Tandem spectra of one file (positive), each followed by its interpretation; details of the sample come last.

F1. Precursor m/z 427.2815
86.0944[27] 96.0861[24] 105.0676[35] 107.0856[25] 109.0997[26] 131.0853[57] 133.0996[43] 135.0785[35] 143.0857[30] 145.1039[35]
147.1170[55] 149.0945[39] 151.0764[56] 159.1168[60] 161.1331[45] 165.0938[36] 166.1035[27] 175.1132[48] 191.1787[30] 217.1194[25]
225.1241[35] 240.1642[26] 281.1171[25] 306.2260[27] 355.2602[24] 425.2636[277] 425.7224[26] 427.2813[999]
Composition C25H40NaO4+; not identified further. This ion alone may not settle the call. Eluted at 411 s.
Peak formulas, by exact mass: 107.0856 = C8H11+ | 131.0853 = C10H11+ | 135.0785 = C7H12NaO+ | 143.0857 = C11H11+ | 147.1170 = C11H15+ | 149.0945 = C8H14NaO+ | 159.1168 = C12H15+ | 161.1331 = C12H17+ | 191.1787 = C14H23+ | 217.1194 = C12H18NaO2+ | 225.1241 = C14H18NaO+ | 355.2602 = C22H36NaO2+ (C3H4O2 lost) | 427.2813 = precursor

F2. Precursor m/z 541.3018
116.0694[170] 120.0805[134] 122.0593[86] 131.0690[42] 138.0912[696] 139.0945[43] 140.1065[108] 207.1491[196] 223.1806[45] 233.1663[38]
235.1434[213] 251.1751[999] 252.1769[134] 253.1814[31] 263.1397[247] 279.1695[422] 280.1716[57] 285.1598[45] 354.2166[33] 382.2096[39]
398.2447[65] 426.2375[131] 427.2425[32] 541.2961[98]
Ion C29H41N4O6+, likely [M+H]+ of C29H40N4O6; structure open. Eluted at 303 s.
Peak formulas, by exact mass: 120.0805 = C8H10N+ | 122.0593 = C7H8NO+ | 138.0912 = C8H12NO+ | 140.1065 = C8H14NO+ | 207.1491 = C12H19N2O+ | 223.1806 = C13H23N2O+ | 235.1434 = C13H19N2O2+ | 251.1751 = C14H23N2O2+ | 263.1397 = C14H19N2O3+ | 279.1695 = C15H23N2O3+ | 285.1598 = C17H21N2O2+ | 426.2375 = C24H32N3O4+ (C5H9NO2 lost) | 541.2961 = precursor

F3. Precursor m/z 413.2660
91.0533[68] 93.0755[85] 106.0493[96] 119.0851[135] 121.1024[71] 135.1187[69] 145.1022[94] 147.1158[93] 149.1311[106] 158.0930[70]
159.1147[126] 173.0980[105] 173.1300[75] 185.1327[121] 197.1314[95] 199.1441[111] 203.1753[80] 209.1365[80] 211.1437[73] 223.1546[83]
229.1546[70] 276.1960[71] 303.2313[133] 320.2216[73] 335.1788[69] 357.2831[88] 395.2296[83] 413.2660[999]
Ion C24H38NaO4+, likely [M+Na]+ of C24H38O4; structure open. Eluted at 379 s.

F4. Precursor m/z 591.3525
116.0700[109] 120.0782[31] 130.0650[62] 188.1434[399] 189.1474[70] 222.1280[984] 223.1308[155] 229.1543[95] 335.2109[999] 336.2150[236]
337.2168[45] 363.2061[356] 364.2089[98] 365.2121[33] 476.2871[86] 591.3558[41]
Best ion formula, uncertain: C34H47N4O5+. Eluted at 380 s.
Peak formulas, by exact mass: 116.0700 = C5H10NO2+ | 130.0650 = C9H8N+ | 188.1434 = C13H18N+ | 222.1280 = C16H16N+ | 229.1543 = C11H21N2O3+ | 335.2109 = C22H27N2O+ | 363.2061 = C23H27N2O2+ | 476.2871 = C29H38N3O3+ (C5H9NO2 lost) | 591.3558 = precursor

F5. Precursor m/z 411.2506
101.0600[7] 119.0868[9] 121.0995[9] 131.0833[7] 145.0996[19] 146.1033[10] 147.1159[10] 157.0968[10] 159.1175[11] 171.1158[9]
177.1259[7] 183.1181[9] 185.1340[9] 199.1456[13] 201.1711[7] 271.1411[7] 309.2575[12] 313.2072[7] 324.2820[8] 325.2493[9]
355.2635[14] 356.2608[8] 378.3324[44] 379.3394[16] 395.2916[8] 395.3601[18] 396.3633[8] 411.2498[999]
Best ion formula, uncertain: C24H36NaO4+. A better scan would help confirm this. Eluted at 347 s.

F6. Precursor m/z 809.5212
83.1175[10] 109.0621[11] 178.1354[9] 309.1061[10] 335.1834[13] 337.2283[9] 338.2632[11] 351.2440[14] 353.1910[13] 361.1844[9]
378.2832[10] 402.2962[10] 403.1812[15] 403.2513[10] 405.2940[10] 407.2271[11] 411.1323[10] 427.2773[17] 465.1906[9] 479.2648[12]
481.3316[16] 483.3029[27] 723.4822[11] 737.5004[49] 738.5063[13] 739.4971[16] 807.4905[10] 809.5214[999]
Formula: undetermined. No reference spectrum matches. Eluted at 392 s.

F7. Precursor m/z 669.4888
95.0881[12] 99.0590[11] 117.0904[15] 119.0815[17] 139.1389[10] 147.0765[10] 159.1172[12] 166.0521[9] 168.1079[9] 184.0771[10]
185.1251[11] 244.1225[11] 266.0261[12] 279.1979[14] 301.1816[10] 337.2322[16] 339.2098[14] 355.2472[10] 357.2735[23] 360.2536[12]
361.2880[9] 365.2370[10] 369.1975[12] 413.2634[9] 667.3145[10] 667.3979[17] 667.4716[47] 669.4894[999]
Best ion formula, uncertain: C36H70NaO9+. This ion alone may not settle the call. Eluted at 369 s.

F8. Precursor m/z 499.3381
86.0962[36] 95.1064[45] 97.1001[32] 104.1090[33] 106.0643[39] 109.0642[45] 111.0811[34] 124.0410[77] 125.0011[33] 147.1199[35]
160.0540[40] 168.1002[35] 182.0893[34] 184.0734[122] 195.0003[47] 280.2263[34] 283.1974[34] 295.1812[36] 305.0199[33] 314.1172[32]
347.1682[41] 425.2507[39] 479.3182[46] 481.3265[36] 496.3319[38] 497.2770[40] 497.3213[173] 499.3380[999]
Precursor loses H2O to 481.3265. By mass alone: 111.0811 C7H11O+, 97.1001 C7H13+, 86.0962 C5H12N+. Formula: undetermined. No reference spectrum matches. Eluted at 393 s.

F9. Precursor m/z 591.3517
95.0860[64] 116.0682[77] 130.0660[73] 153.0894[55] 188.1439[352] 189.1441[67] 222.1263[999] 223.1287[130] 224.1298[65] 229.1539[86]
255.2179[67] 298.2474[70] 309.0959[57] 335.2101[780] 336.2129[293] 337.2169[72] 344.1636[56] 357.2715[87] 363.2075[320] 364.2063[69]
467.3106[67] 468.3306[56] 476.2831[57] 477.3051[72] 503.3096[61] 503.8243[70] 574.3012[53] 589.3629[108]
Best ion formula, uncertain: C34H47N4O5+. Eluted at 382 s.
Peak formulas, by exact mass: 95.0860 = C7H11+ | 130.0660 = C9H8N+ | 188.1439 = C13H18N+ | 222.1263 = C16H16N+ | 229.1539 = C11H21N2O3+ | 255.2179 = C13H27N4O+ | 298.2474 = C16H32N3O2+ | 309.0959 = C16H13N4O3+ | 335.2101 = C22H27N2O+ | 344.1636 = C23H22NO2+ | 363.2075 = C23H27N2O2+ | 477.3051 = C25H41N4O5+ (C9H6 lost)

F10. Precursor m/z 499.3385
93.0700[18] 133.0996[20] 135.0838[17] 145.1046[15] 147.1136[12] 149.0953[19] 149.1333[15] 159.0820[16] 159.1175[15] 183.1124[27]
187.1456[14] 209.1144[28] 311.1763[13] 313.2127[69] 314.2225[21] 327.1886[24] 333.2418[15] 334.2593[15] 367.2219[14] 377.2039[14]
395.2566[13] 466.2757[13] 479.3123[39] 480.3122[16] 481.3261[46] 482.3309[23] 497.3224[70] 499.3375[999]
Best ion formula, uncertain: C29H48NaO5+. A better scan would help confirm this. Eluted at 353 s.

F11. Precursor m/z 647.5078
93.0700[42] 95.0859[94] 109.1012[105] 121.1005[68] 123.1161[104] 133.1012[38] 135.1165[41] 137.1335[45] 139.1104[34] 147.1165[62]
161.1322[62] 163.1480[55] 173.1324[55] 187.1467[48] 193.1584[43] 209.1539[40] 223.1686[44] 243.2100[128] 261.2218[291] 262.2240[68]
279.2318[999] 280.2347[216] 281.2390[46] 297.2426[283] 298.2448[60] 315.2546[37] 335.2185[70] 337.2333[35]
Best ion formula, uncertain: C36H71O9+. Eluted at 370 s.
Peak formulas, by exact mass: 93.0700 = C7H9+ | 95.0859 = C7H11+ | 109.1012 = C8H13+ | 121.1005 = C9H13+ | 123.1161 = C9H15+ | 135.1165 = C10H15+ | 147.1165 = C11H15+ | 161.1322 = C12H17+ | 163.1480 = C12H19+ | 173.1324 = C13H17+ | 187.1467 = C14H19+ | 193.1584 = C13H21O+ | 223.1686 = C14H23O2+ | 243.2100 = C18H27+ | 261.2218 = C18H29O+ | 279.2318 = C18H31O2+ | 297.2426 = C18H33O3+

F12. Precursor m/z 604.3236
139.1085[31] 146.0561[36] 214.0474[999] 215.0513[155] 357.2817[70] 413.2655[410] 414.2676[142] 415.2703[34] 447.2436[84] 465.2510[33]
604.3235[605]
Best ion formula, uncertain: C34H47NNaO7+. Eluted at 372 s.
Peak formulas, by exact mass: 214.0474 = C10H9NNaO3+ | 604.3235 = precursor
Possible structures for C34H47NO7 [M+Na]+ (probability): CC(CCC(=O)O)C1CCC2C3C(O)CC4CC(OC(=O)CC5C(=O)Nc6ccccc65)CCC4(C)C3CC(O)C12C (in silico), p=0.23 | none of these, p=0.77

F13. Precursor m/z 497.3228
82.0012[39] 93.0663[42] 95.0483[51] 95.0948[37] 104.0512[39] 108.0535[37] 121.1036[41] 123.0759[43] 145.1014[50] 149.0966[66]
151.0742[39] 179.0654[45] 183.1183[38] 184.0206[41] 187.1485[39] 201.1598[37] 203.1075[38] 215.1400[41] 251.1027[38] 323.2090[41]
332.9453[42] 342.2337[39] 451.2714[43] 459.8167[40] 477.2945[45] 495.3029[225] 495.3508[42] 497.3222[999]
By mass alone: 149.0966 C10H13O+, 145.1014 C11H13+. Formula: undetermined. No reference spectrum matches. Eluted at 412 s.

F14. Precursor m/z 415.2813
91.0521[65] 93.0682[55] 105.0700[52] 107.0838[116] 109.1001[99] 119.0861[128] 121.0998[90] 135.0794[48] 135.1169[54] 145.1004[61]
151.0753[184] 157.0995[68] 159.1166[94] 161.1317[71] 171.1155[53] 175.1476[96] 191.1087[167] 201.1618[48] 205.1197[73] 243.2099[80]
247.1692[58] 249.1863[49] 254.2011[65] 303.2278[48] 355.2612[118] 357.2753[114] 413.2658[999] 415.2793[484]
Best ion formula, uncertain: C24H40NaO4+. Eluted at 372 s.

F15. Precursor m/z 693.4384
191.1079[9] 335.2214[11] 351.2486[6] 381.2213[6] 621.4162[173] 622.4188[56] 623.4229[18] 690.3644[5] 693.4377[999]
Best ion formula, uncertain: C33H66NaO13+. This ion alone may not settle the call. Eluted at 356 s.
Peak formulas, by exact mass: 335.2214 = C20H31O4+ | 693.4377 = precursor

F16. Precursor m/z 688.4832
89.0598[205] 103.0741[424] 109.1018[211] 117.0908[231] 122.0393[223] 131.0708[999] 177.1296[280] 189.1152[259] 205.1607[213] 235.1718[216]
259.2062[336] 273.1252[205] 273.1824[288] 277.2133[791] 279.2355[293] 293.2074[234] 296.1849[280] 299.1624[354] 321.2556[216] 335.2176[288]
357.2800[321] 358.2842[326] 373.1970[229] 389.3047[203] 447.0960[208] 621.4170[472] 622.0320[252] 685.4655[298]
By mass alone: 131.0708 C6H11O3+, 109.1018 C8H13+, 89.0598 C4H9O2+. Commonly read as 89.0598 (polyethylene glycol unit), though other structures fit. Formula: undetermined. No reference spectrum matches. Eluted at 360 s.

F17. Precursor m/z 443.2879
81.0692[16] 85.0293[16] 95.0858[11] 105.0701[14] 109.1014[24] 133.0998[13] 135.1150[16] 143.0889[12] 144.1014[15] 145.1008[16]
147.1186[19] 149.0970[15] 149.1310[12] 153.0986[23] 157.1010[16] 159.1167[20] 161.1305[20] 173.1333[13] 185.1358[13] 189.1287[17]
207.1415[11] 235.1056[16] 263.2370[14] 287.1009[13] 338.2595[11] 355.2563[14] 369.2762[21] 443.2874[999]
Best ion formula, uncertain: C24H40N2NaO4+. A better scan would help confirm this. Eluted at 335 s.
Peak formulas, by exact mass: 81.0692 = C6H9+ | 85.0293 = C4H5O2+ | 95.0858 = C7H11+ | 105.0701 = C8H9+ | 109.1014 = C8H13+ | 144.1014 = C7H14NO2+ | 145.1008 = C11H13+ | 149.0970 = C10H13O+ | 153.0986 = C6H14N2NaO+ | 157.1010 = C12H13+ | 159.1167 = C12H15+ | 173.1333 = C13H17+ | 235.1056 = C10H16N2NaO3+ | 263.2370 = C18H31O+ (C6H9N2NaO3 lost) | 287.1009 = C13H16N2NaO4+ (C11H24 lost) | 338.2595 = C22H35NaO+•

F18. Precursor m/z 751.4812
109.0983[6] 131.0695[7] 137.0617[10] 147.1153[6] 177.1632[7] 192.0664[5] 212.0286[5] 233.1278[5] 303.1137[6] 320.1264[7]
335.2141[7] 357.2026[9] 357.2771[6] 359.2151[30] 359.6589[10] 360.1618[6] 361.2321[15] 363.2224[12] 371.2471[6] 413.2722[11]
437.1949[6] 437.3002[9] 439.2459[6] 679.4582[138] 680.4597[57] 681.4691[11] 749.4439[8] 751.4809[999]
Best ion formula, uncertain: C36H72NaO14+. This ion alone may not settle the call. Eluted at 374 s.
Peak formulas, by exact mass: 131.0695 = C6H11O3+ | 177.1632 = C13H21+ | 413.2722 = C19H41O9+ | 751.4809 = precursor

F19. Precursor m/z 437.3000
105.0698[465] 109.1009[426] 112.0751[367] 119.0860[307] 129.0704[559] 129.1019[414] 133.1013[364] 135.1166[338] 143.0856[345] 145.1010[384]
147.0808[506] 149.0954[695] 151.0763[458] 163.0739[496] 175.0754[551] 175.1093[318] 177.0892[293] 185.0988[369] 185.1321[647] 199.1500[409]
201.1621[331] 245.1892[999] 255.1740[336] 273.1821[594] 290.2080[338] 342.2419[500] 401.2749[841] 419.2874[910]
By mass alone: 151.0763 C9H11O2+, 145.1010 C11H13+, 143.0856 C11H11+, 135.1166 C10H15+, 133.1013 C10H13+, 129.0704 C10H9+, 119.0860 C9H11+, 109.1009 C8H13+, 105.0698 C8H9+. Formula: undetermined. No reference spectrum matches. Eluted at 324 s.

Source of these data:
Organism or sample type: Mus musculus
Acquired on: maXis
Sample: treatment: drinking water only (control); time: day after treatment: d14; material: feces; method: C18 reverse phase, positive ESI LC-MS/MS; treatment stage: Post-treatment
